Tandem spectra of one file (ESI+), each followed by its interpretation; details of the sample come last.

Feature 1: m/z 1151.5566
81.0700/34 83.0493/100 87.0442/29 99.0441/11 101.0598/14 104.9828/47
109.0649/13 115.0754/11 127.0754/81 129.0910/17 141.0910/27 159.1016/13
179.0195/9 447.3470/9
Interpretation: Fragments with one fitting formula: 159.1016 C8H15O3+, 141.0910 C8H13O2+, 129.0910 C7H13O2+, 127.0754 C7H11O2+, 115.0754 C6H11O2+, 109.0649 C7H9O+, 101.0598 C5H9O2+, 99.0441 C5H7O2+, 87.0442 C4H7O2+, 83.0493 C5H7O+, 81.0700 C6H9+. Eluted at 8.8 min.

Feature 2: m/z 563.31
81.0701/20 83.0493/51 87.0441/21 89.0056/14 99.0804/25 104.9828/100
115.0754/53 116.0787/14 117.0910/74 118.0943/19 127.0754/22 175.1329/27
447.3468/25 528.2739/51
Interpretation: Fragments with one fitting formula: 127.0754 C7H11O2+, 117.0910 C6H13O2+, 115.0754 C6H11O2+, 87.0441 C4H7O2+, 83.0493 C5H7O+, 81.0701 C6H9+. Eluted at 8.9 min.

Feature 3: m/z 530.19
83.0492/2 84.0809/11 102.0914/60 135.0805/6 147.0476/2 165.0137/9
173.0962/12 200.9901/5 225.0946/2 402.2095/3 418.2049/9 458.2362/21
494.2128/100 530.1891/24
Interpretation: Fragments with one fitting formula: 135.0805 C9H11O+, 102.0914 C5H12NO+, 84.0809 C5H10N+. Eluted at 8.9 min.

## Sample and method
Source given for the study: environmental samples
Acquired on: Q Exactive
Preparation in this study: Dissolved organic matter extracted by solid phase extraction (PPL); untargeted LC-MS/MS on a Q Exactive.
Setting: coral reef incubation experiment
Extract: solid phase extraction PPL
Material: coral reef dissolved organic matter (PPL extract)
Dataset: Coral reef DOM - REACTOME Hawaii 2017
MassIVE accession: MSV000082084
